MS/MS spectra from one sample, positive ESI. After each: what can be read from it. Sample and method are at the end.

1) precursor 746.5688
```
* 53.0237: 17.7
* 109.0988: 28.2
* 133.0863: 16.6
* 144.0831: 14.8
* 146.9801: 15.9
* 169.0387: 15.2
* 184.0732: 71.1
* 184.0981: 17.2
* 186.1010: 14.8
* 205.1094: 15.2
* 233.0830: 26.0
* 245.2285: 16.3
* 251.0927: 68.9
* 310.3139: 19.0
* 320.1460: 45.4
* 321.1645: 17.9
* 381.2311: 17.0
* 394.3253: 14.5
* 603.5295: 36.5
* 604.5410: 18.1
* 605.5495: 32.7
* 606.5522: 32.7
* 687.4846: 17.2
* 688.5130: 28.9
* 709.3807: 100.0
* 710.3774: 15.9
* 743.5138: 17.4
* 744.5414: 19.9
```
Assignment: Ion formula probably C41H81NO8P+. Eluted at 11.4 min.

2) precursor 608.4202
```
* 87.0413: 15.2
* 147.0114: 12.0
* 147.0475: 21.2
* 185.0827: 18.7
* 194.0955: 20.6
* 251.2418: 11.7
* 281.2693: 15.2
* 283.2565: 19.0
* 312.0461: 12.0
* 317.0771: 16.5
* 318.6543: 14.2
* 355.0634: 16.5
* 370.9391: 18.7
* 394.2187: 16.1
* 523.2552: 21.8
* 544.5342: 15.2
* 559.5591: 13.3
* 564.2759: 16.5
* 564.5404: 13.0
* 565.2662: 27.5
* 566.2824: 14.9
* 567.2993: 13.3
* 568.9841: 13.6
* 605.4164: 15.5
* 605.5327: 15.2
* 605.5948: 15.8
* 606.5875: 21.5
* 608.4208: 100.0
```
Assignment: Ion formula probably C36H60NNaO3P+. Another ion of the same compound would help confirm this. Much of the strong signal is not assigned to this ion. Eluted at 11.7 min.

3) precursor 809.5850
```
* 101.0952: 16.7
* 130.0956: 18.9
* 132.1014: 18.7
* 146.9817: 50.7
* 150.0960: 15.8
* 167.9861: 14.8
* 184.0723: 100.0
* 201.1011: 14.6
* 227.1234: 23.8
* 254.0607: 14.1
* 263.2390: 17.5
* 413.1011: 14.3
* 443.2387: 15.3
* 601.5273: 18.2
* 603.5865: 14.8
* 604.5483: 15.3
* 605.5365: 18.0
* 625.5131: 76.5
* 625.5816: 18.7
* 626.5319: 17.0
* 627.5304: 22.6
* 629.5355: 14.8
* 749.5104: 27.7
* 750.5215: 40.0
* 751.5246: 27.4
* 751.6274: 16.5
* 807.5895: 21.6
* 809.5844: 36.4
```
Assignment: Tentatively the lipid PC 38:5 (C46H82NO8P, [M+H]+). What was isolated is the M+1 isotope of that ion. Eluted at 12.0 min.

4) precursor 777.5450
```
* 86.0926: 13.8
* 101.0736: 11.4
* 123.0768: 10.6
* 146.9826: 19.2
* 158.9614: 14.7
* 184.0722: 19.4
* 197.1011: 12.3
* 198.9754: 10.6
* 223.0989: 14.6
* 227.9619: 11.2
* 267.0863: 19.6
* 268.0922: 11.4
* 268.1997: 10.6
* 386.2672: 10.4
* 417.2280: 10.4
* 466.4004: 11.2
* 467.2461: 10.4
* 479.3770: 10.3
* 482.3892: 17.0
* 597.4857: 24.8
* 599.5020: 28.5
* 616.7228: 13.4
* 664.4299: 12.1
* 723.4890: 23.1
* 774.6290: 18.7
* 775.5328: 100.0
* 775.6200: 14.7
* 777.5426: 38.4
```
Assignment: Ion formula probably C43H79NaO8P+. Another ion of the same compound would help confirm this. Eluted at 12.1 min.

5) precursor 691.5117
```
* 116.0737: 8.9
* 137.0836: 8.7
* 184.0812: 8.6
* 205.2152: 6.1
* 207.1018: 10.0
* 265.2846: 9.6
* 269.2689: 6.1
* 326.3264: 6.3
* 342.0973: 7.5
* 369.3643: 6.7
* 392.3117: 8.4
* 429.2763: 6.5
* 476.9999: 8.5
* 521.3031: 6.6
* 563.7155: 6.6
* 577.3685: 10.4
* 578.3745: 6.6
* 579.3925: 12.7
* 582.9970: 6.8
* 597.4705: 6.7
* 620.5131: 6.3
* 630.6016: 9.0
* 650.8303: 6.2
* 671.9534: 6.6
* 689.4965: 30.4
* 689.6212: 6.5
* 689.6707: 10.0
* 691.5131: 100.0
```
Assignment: Ion formula probably C39H72NaO8+. Another ion of the same compound would help confirm this. Eluted at 12.3 min.

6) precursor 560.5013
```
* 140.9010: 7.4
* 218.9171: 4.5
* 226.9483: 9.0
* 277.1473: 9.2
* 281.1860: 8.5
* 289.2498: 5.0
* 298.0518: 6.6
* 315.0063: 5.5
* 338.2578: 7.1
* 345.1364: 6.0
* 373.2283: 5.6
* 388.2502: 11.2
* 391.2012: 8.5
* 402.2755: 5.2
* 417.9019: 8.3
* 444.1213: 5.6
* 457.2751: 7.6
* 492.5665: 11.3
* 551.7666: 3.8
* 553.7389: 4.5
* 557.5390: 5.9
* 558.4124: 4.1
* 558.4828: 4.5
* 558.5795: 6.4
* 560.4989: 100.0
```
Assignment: The ion is C34H67NNaO3+. Another ion of the same compound would help confirm this. Eluted at 12.5 min.

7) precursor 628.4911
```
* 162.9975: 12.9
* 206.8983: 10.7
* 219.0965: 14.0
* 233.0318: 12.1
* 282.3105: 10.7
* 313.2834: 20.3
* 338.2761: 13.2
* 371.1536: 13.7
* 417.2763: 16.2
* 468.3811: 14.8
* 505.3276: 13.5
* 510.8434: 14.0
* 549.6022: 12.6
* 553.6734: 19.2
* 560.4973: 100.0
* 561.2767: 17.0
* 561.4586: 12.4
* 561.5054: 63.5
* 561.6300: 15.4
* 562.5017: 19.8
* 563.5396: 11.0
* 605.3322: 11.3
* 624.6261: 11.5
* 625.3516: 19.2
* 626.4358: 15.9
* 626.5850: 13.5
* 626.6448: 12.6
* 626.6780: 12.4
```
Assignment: Ion formula probably C37H67NNaO5+. Another ion of the same compound would help confirm this. Much of the strong signal is not assigned to this ion. Eluted at 12.5 min.

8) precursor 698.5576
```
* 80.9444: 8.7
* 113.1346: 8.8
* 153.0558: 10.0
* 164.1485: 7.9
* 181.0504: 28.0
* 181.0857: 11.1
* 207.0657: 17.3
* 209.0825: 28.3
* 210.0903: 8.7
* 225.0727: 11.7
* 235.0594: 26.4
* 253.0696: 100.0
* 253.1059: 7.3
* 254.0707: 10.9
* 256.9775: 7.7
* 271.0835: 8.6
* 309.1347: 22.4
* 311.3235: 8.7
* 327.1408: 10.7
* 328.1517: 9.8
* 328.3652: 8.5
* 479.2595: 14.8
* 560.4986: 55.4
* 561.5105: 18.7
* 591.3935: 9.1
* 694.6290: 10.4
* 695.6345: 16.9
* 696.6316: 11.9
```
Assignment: Ion formula probably C40H76NO8+. Eluted at 12.7 min.
Assigned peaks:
  181.0504 = C9H9O4+
  181.0857 = C10H13O3+
  207.0657 = C11H11O4+
  210.0903 = C14H12NO+
  235.0594 = C12H11O5+
  253.0696 = C12H13O6+
  253.1059 = C13H17O5+
  327.1408 = C16H23O7+

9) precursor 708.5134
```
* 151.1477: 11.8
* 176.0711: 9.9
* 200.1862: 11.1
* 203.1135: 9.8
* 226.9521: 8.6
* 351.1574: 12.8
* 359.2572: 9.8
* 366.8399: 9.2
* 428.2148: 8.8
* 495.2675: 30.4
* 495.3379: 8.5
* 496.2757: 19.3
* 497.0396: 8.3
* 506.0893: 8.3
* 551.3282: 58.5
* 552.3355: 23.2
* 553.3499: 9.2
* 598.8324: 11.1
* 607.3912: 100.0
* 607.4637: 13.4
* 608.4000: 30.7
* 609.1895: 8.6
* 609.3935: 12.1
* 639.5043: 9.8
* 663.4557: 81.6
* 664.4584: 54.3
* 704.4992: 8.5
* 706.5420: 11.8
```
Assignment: Neutral losses: C2H7N to 663.4557. By mass alone: 151.1477 C11H19+. Tentative formulas, best first: C37H75NO9P+ (86% of fragment height). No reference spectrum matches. Eluted at 12.9 min.

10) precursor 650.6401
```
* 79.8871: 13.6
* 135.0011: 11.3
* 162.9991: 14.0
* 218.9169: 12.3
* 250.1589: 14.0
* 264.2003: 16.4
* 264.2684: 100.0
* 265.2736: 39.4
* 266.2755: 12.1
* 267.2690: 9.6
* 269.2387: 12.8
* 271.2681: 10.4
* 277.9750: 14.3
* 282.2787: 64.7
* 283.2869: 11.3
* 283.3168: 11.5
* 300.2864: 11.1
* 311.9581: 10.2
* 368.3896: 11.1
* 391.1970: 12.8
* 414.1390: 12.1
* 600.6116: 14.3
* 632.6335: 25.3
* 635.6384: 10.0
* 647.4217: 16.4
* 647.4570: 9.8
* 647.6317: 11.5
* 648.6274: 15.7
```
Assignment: Tentatively the lipid Cer 42:1;O2 (C42H83NO3, [M+H]+). Eluted at 13.1 min.
Assigned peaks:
  264.2684 = C18H34N+
  267.2690 = C18H35O+
  282.2787 = C18H36NO+
  300.2864 = C18H38NO2+
  368.3896 = C24H50NO+
  632.6335 = C42H82NO2+

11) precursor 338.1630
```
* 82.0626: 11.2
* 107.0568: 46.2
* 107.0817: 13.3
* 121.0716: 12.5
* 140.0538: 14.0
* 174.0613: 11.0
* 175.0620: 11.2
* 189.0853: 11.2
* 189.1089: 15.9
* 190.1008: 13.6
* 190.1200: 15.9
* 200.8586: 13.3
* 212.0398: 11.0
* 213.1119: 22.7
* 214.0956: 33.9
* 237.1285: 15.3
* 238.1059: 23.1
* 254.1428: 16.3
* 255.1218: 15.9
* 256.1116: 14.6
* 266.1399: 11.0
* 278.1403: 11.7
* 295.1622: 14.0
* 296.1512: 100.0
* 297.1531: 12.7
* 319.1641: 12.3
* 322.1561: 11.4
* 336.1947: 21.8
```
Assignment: Neutral losses: C2H2O to 296.1512, C2H4O2 to 278.1403. No formula scored well. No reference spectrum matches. Eluted at 13.2 min.

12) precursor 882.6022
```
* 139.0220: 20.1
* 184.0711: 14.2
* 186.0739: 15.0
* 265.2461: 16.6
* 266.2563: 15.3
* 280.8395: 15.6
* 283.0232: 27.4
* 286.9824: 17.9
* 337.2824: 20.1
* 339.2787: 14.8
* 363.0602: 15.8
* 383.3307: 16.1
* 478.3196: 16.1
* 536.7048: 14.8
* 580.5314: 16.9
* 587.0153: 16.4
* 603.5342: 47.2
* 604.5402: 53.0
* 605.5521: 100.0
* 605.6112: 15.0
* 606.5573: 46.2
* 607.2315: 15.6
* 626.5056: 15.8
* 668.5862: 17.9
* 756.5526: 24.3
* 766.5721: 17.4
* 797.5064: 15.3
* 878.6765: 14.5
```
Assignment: Ion formula probably C45H89NO13P+. Another ion of the same compound would help confirm this. Eluted at 13.3 min.
Assigned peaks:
  139.0220 = C3H7O6+
  186.0739 = C8H12NO4+
  363.0602 = C17H16O7P+
  383.3307 = C27H43O+
  580.5314 = C36H70NO4+
  603.5342 = C39H71O4+
  605.5521 = C39H73O4+
  626.5056 = C33H73NO7P+
  756.5526 = C42H79NO8P+
  766.5721 = C44H81NO7P+

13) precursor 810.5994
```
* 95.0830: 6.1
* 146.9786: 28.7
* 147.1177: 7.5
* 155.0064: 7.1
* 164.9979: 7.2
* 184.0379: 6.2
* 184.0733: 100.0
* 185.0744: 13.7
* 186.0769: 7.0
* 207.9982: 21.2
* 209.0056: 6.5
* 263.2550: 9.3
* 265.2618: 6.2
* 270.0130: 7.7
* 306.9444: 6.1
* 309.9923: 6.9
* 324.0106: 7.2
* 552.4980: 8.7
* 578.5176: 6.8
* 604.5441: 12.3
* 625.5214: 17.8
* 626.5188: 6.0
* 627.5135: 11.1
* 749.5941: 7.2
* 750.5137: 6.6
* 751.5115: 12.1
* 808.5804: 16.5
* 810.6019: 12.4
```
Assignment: Likely formula C46H84NO8P ([M+H]+, ion C46H85NO8P+). Likely class: Glycerophospholipids. Eluted at 13.3 min.
Assigned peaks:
  147.1177 = C11H15+
  207.9982 = C5H7NO6P+
  270.0130 = C10H9NO6P+
  552.4980 = C34H66NO4+
  625.5214 = C41H69O4+
  810.6019 = precursor

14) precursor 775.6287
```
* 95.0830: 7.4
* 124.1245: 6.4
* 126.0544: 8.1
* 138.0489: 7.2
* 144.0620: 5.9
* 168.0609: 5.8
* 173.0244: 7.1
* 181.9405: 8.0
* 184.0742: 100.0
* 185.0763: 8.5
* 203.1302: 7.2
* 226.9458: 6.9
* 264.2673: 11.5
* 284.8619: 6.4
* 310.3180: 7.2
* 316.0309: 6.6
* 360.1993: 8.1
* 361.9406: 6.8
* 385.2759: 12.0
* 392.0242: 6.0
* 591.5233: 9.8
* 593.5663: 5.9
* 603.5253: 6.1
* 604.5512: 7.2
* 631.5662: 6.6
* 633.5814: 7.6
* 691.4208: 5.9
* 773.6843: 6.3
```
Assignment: Tentatively the lipid SM 38:1;O3 (C43H87N2O7P, [M+H]+). Eluted at 13.4 min.
Assigned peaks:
  126.0544 = C6H8NO2+
  264.2673 = C18H34N+
  591.5233 = C33H72N2O4P+
  593.5663 = C42H73O+

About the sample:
Organism listed for the study: Homo sapiens
Acquired on: maXis
Preparation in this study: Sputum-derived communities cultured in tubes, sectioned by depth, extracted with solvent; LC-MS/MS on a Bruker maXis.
Material: sputum culture section
Dataset: 3D WinCF Tubes
